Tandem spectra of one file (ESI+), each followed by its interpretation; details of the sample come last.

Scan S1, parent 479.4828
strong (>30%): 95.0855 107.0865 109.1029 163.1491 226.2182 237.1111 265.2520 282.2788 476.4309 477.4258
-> Tentative composition C32H63O2+. RT 547 s.

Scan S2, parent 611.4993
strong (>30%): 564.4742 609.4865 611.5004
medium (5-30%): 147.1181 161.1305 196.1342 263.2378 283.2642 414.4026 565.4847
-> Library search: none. No formula scored well. RT 508 s.

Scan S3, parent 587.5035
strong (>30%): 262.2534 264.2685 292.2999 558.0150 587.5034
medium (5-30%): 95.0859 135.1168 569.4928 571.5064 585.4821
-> Tentative composition C38H67O4+. Much of the strong signal is not assigned to this ion. RT 529 s.

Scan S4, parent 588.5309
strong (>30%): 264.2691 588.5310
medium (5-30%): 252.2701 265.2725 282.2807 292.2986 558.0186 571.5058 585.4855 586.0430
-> Likely the lipid Cer 36:1;O2 (C36H71NO3, [M+Na]+). This ion alone may not settle the call. Confidence 0.73. RT 523 s.

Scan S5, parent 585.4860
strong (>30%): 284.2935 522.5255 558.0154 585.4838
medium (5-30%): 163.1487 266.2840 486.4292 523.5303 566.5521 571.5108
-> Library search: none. No formula scored well. RT 504 s.

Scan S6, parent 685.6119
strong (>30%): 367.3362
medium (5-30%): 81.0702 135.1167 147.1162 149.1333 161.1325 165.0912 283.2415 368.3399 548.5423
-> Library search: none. Tentative formulas, best first: C45H81O4+ 0.24. By mass alone: 165.0912 C10H13O2+, 161.1325 C12H17+, 135.1167 C10H15+, 81.0702 C6H9+. RT 555 s.

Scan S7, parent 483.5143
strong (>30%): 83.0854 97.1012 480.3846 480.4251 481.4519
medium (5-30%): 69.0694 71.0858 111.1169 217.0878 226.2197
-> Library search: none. No formula scored well. By mass alone: 111.1169 C8H15+, 97.1012 C7H13+, 83.0854 C6H11+, 71.0858 C5H11+. RT 553 s.

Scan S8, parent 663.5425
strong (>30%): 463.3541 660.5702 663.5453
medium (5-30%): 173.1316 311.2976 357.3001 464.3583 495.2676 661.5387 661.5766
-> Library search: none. No formula scored well. RT 546 s.

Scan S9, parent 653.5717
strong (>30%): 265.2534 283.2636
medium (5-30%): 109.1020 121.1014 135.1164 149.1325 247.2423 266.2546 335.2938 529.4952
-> Tentative composition C40H77O6+. Confidence 0.86. RT 554 s.

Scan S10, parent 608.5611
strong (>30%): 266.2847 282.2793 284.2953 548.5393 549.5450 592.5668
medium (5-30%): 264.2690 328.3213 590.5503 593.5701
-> Likely formula C38H73NO4 ([M+H]+, ion C38H74NO4+). Confidence 0.92. RT 524 s.

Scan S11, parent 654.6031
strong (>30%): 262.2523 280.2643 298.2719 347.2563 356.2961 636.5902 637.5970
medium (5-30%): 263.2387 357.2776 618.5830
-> Ion formula C40H80NO5+; adduct and structure open. RT 544 s.

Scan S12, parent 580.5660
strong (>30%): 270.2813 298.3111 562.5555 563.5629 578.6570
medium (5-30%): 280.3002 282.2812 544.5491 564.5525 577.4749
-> Tentative composition C37H74NO3+. The call may need more than this one scan. Confidence 0.73. RT 513 s.

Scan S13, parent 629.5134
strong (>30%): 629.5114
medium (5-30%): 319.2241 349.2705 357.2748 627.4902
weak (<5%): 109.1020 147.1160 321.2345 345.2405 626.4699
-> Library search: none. No formula scored well. RT 503 s.

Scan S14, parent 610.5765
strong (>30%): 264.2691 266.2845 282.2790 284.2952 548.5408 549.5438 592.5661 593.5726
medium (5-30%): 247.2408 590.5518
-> Likely the lipid Cer 38:1;O3 (C38H75NO4, [M+H]+). Confidence 0.82. RT 525 s.

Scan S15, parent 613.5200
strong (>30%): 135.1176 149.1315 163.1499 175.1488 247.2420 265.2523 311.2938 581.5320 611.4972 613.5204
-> Fragments: 265.2523 C18H33O+, 247.2420 C18H31+, 135.1176 C10H15+. Tentative composition C40H69O4+. Confidence 0.80. RT 548 s.
